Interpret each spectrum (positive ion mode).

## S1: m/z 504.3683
strong (>30%): 130.0862 [C6H12NO2+] 504.3660 [C30H50NO5+ (precursor)]
medium (5-30%): 128.0699 [C6H10NO2+] 147.1106 203.1796 [C15H23+] 458.3684 502.3521
weak (<5%): 458.3247 468.3061 501.3709
Assignment: Best ion formula, uncertain: C30H50NO5+. Likely class: Steroids and steroid derivatives. Estimated probability 0.80. Retention time: 4.6 min.

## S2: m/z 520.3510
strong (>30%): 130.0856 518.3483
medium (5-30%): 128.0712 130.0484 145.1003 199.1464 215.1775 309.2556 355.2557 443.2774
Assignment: Fragments with one fitting formula: 130.0856 C6H12NO2+. No confident formula. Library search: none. Retention time: 4.3 min.

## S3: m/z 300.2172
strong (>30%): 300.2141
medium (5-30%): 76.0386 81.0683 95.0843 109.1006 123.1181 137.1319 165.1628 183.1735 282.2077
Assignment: Fragments with one fitting formula: 137.1319 C10H17+, 109.1006 C8H13+, 76.0386 C2H6NO2+. No confident formula. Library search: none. Retention time: 5.2 min.

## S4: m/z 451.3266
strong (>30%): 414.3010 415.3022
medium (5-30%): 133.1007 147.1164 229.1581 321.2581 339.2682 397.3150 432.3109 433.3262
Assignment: Fragments with one fitting formula: 147.1164 C11H15+, 133.1007 C10H13+. No confident formula. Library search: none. Retention time: 4.5 min.

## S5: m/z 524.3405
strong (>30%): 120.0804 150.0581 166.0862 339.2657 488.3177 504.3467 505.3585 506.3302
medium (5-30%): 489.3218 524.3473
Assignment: [M+H]+ of C29H49NO5S; probably Met-DCA, CSCCC(NC(=O)CCC(C)C1CCC2C3CCC4CC(O)CCC4(C)C3CC(O)C12C)C(=O)O or a near isomer. Retention time: 5.3 min.

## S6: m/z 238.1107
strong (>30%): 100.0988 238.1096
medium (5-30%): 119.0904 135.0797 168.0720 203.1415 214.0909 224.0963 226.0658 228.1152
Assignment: No confident formula. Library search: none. Retention time: 3.9 min.

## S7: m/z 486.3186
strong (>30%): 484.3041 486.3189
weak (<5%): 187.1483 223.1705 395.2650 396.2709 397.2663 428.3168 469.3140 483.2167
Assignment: The ion is C27H45NNaO5+. Retention time: 5.0 min.

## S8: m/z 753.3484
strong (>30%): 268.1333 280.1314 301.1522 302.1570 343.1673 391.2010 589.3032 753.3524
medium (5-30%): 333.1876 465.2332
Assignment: No confident formula. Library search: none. Retention time: 4.5 min.

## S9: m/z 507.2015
strong (>30%): 116.0693 283.1207 [C11H23O6S+] 504.3365 505.3424 507.2026 [C22H31N6O6S+ (precursor)]
medium (5-30%): 311.1530 [C14H23N4O2S+] 449.1974 458.3280 463.1744 [C20H27N6O5S+ (C2H4O lost)] 505.2063
Assignment: Ion C22H31N6O6S+, likely [M+H]+ of C22H30N6O6S; structure open. Estimated probability 0.74. Retention time: 4.1 min.
Possible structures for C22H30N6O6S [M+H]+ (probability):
- CCCc1nc(C)c2c(=O)[nH]c(-c3cc(S(=O)(=O)NCCNC(=O)C(C)O)ccc3OCC)nn12 (in silico) 20%
- something else 80%

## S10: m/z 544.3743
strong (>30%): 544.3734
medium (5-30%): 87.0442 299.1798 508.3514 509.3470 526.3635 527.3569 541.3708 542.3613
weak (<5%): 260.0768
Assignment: Ion C31H50N3O5+, likely [M+H]+ of C31H49N3O5; structure open. Retention time: 4.3 min.

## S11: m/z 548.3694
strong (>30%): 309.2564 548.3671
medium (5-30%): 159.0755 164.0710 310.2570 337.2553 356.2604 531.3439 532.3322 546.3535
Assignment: Best ion formula, uncertain: C30H50N3O6+. Retention time: 4.3 min.

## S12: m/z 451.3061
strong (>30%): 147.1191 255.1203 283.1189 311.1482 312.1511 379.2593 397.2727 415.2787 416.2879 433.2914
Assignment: Precursor loses 3 H2O to 397.2727. No confident formula. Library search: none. Retention time: 4.1 min.

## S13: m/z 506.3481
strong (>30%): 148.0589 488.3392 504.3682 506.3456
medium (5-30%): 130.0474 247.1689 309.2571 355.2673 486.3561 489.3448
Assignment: Best ion formula, uncertain: C29H48NO6+. Retention time: 5.3 min.

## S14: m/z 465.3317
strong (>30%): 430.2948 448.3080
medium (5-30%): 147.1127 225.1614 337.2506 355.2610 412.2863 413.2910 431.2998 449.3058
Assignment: Ion C26H45N2O5+, likely [M+NH4]+ of C26H41NO5; structure open. Retention time: 4.8 min.

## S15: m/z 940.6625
strong (>30%): 462.3219 [C27H44NO5+] 463.3229 484.3032 [C29H42NO5+]
medium (5-30%): 309.2600 355.2629 [C24H35O2+] 373.2763 460.3059 [C27H42NO5+] 464.3285 482.2878 [C29H40NO5+] 485.3085
Assignment: Ion C54H90N3O10+, likely [2M+NH4]+ of C27H43NO5; structure open. This ion alone may not settle the call. Estimated probability 0.74. Retention time: 4.7 min.

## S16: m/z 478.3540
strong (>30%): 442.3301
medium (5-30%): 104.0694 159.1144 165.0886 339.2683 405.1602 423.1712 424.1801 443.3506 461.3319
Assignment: Best ion formula, uncertain: C28H48NO5+. Retention time: 5.2 min.

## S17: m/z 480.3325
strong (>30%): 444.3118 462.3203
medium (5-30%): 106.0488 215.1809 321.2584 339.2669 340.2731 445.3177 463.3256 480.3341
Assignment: The ion is C27H46NO6+. Retention time: 4.7 min.

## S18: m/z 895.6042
strong (>30%): 448.3061 [C26H42NO5+]
medium (5-30%): 309.2577 [C23H33+] 337.2538 355.2639 373.2734 [C24H37O3+] 430.2962 446.2899 [C26H40NO5+] 449.3093
weak (<5%): 310.2613 450.3119
Assignment: Best ion formula, uncertain: C52H83N2O10+. Estimated probability 0.89. Retention time: 4.5 min.

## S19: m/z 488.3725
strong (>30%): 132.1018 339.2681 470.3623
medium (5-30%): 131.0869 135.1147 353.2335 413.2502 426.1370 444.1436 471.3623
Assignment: Best ion formula, uncertain: C30H50NO4+. Retention time: 5.3 min.

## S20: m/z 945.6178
strong (>30%): 484.3040
medium (5-30%): 309.2578 [C23H33+] 462.3207 [C27H44NO5+] 463.3240 [C24H47O8+] 485.3070 486.3130 945.6212 [C54H86N2NaO10+ (precursor)]
weak (<5%): 355.2623 413.2670 464.3297
Assignment: Ion C54H86N2NaO10+, likely [2M+Na]+ of C27H43NO5; structure open. This ion alone may not settle the call. Estimated probability 0.76. Retention time: 4.7 min.

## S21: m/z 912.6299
strong (>30%): 448.3054 [C26H42NO5+] 470.2881 [C28H40NO5+]
medium (5-30%): 309.2582 355.2633 [C24H35O2+] 430.2941 [C26H40NO4+] 449.3098 471.2911 895.6083
weak (<5%): 373.2727 [C24H37O3+] 468.2745 [C28H38NO5+]
Assignment: Best ion formula, uncertain: C52H86N3O10+. This ion alone may not settle the call. Estimated probability 0.84. Retention time: 4.5 min.

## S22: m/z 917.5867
strong (>30%): 470.2888 [C28H40NO5+] 471.2921
medium (5-30%): 448.3057 [C26H42NO5+] 449.3088 [C23H45O8+] 468.2729 [C28H38NO5+] 469.2744 917.5836 [C52H82N2NaO10+ (precursor)]
weak (<5%): 309.2578 472.2949 915.5687
Assignment: Best ion formula, uncertain: C52H82N2NaO10+. Estimated probability 0.72. Retention time: 4.6 min.

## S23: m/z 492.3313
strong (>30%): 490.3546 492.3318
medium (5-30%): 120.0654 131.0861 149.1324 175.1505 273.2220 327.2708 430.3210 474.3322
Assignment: Fragments with one fitting formula: 149.1324 C11H17+, 120.0654 C4H10NO3+. No confident formula. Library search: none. Retention time: 4.3 min.

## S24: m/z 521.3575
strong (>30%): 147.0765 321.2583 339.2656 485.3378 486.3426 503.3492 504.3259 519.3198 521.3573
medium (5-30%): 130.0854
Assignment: [M+H]+ of C29H48N2O6; a weak lead is Gln-DCA, CC(CCC(=O)NC(CCC(N)=O)C(=O)O)C1CCC2C3CCC4CC(O)CCC4(C)C3CC(O)C12C or something close to it. Retention time: 4.6 min.

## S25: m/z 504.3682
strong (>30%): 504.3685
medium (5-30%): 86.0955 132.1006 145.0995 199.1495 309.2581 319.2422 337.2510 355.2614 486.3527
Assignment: The ion is C30H50NO5+. A better scan would help confirm this. Retention time: 5.3 min.

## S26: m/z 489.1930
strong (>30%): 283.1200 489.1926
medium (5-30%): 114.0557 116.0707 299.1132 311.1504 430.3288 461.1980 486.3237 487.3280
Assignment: Precursor loses CO to 461.1980. Fragments with one fitting formula: 116.0707 C5H10NO2+. No confident formula. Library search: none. Retention time: 4.4 min.

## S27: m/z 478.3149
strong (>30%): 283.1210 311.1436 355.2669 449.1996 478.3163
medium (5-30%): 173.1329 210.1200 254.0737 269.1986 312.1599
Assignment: Best ion formula, uncertain: C27H44NO6+. A better scan would help confirm this. Retention time: 4.1 min.

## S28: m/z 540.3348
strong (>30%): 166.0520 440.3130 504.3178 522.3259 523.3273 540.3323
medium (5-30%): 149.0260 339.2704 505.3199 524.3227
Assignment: Ion C29H50NO6S+, likely [M+H]+ of C29H49NO6S; structure open. Retention time: 4.6 min.

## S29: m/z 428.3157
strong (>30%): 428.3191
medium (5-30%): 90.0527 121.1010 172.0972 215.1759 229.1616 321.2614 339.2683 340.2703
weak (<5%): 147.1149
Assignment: Fragments with one fitting formula: 121.1010 C9H13+. No confident formula. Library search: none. Retention time: 5.0 min.

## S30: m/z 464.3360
strong (>30%): 428.3153 [C27H42NO3+ (2 H2O lost)] 429.3178 444.3110
medium (5-30%): 90.0543 [C3H8NO2+] 321.2572 [C24H33+] 337.2531 339.2679 [C24H35O+] 426.2968 445.3148 446.3248 [C27H44NO4+ (H2O lost)]
Assignment: [M+H]+ of C27H45NO5; probably Ala-DCA, CC(NC(=O)CCC(C)C1CCC2C3CCC4CC(O)CCC4(C)C3CC(O)C12C)C(=O)O or a near isomer. Likely class: Steroids and steroid derivatives. Estimated probability 0.70. Retention time: 4.9 min.
Possible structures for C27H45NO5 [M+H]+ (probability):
- Ala-DCA, CC(NC(=O)CCC(C)C1CCC2C3CCC4CC(O)CCC4(C)C3CC(O)C12C)C(=O)O 15%
- CC(CCC(=O)N(C)CC(=O)O)C1CCC2C3CCC4CC(O)CCC4(C)C3CC(O)C12C 10%
- something else 75%

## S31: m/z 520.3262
strong (>30%): 520.3281 [C29H46NO7+ (precursor)]
medium (5-30%): 130.0863 [C6H12NO2+] 147.1126 148.0598 [C5H10NO4+] 309.2563 [C23H33+] 355.2620 [C24H35O2+] 485.3748 502.3148 [C29H44NO6+ (H2O lost)] 503.3871 518.3114
Assignment: Best ion formula, uncertain: C29H46NO7+. This spectrum alone may not be enough to confirm it. Estimated probability 0.69. Retention time: 4.4 min.

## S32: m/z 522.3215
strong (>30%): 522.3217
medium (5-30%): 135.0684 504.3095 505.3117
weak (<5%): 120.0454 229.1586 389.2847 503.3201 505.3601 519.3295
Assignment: Precursor loses H2O to 504.3095. No confident formula. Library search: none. Retention time: 5.6 min.

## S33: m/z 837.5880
strong (>30%): 325.2534 371.2569 [C24H35O3+] 389.2679 [C24H37O4+] 395.2948 [C27H39O2+] 413.3053 [C27H41O3+] 431.3180 449.3244 [C27H45O5+]
medium (5-30%): 353.2487 372.2589 390.2737
Assignment: Best ion formula, uncertain: C51H81O9+. Estimated probability 0.51. Retention time: 5.2 min.

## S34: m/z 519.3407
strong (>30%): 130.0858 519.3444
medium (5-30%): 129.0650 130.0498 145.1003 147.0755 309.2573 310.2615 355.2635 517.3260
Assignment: Fragments with one fitting formula: 130.0858 C6H12NO2+, 130.0498 C5H8NO3+, 129.0650 C5H9N2O2+. No confident formula. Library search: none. Retention time: 4.3 min.

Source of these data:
Sample origin: Homo sapiens
MS platform: maXis
Study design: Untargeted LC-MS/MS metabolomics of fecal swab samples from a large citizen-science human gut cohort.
Run details: extract: 90% ethanol, resuspended in 50% methanol; material: feces; clinical group: healthy
Study: AmericanGut3K dataset
MassIVE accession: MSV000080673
